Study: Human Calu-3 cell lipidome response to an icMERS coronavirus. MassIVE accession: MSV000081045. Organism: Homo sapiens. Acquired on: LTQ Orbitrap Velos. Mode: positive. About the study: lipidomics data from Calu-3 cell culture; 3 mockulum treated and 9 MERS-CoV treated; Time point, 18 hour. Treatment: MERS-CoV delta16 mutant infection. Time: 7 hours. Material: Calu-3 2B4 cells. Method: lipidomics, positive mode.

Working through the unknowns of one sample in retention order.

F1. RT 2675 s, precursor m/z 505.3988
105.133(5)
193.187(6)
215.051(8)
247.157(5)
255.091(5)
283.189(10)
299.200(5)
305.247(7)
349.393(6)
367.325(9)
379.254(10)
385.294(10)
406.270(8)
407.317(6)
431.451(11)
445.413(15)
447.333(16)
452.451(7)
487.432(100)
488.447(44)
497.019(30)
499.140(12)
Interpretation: Tentative composition C30H53N2O4+. A better scan would help confirm this.

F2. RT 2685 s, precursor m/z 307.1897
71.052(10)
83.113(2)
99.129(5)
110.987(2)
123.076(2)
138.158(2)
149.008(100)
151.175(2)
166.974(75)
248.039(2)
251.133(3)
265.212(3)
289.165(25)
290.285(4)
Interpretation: Composition C18H27O4+; not identified further. A better scan would help confirm this. Some main peaks are unassigned, so the spectrum may be mixed.

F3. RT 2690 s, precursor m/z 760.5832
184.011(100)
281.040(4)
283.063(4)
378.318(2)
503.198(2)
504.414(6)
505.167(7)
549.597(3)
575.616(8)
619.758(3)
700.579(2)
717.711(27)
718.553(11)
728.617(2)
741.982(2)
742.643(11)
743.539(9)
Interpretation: Tentative composition C42H83NO8P+. A better scan would help confirm this. Some main peaks are unassigned, so the spectrum may be mixed.

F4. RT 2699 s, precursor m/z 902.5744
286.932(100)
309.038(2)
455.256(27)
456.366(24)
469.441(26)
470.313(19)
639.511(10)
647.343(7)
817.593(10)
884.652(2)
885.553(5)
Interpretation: Composition C47H85NO13P+; not identified further. This ion alone may not settle the call.

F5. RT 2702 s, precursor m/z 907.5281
282.999(23)
625.645(10)
647.598(100) C42H79O4+
648.534(2)
665.598(4)
Interpretation: Tentatively the lipid PI 38:5 (C47H81O13P, [M+Na]+). This ion alone may not settle the call.

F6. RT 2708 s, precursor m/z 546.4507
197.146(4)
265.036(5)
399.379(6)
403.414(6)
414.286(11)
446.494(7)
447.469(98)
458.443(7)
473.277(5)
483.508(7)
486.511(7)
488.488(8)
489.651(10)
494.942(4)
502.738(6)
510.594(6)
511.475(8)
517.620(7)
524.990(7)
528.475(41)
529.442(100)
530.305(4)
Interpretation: Tentative composition C34H60NO4+. A better scan would help confirm this. Some main peaks are unassigned, so the spectrum may be mixed.

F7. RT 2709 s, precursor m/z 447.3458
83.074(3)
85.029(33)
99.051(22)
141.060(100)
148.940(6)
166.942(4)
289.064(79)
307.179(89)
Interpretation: Tentative composition C28H47O4+. Some main peaks are unassigned, so the spectrum may be mixed.

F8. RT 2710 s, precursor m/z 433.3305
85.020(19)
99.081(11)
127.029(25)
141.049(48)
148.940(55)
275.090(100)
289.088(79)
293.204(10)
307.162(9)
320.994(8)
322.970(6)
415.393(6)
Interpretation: Tentative composition C27H45O4+. A better scan would help confirm this. Some main peaks are unassigned, so the spectrum may be mixed.

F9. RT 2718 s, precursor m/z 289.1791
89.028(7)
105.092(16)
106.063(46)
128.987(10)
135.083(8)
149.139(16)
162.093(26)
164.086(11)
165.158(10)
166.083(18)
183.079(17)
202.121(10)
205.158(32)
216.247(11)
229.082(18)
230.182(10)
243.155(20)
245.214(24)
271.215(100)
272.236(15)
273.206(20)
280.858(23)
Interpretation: Tentative composition C18H25O3+.

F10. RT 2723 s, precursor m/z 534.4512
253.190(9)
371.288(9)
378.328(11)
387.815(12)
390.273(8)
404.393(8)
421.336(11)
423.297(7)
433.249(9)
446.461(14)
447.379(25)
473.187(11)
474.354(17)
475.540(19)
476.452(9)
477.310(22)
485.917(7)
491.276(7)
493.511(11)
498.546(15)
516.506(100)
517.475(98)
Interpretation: Tentative composition C33H60NO4+. A better scan would help confirm this. Some main peaks are unassigned, so the spectrum may be mixed.

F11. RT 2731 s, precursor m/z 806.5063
241.117(9)
370.188(52) C22H25N3NaO+
371.177(3)
588.392(100)
589.376(10) C38H50N2NaO2+
Interpretation: Ion C48H69N3NaO6+, likely [M+Na]+ of C48H69N3O6; structure open. Likely class: Benzene and substituted derivatives. A better scan would help confirm this.
Possible structures for C48H69N3O6 [M+Na]+ (probability): Irganox 3114, CC(C)(C)c1cc(Cn2c(=O)n(Cc3cc(C(C)(C)C)c(O)c(C(C)(C)C)c3)c(=O)n(Cc3cc(C(C)(C)C)c(O)c(C(C)(C)C)c3)c2=O)cc(C(C)(C)C)c1O (0.30); other (0.70)

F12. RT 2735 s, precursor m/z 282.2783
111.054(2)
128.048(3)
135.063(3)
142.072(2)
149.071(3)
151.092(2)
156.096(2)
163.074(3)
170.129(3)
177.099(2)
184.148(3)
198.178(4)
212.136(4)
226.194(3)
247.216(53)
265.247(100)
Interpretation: Tentative composition C18H36NO+. Some main peaks are unassigned, so the spectrum may be mixed.

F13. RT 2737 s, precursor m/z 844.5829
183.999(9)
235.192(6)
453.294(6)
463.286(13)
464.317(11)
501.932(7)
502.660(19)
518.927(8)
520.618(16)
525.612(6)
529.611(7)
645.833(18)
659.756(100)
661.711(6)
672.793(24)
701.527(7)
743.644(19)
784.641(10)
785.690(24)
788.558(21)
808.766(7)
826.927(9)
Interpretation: Tentative composition C49H83NO8P+. Some main peaks are unassigned, so the spectrum may be mixed.

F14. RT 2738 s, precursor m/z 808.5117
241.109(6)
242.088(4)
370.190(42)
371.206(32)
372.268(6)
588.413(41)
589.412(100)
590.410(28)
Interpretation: Tentative composition C48H69N3NaO6+. What was isolated is the M+2 isotope of that ion.

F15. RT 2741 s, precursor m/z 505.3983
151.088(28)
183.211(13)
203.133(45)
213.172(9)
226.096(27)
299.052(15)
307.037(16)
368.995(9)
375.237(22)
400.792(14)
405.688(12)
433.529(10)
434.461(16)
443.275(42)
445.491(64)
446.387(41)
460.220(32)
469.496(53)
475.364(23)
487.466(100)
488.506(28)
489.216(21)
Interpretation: Tentative composition C30H53N2O4+. A better scan would help confirm this.
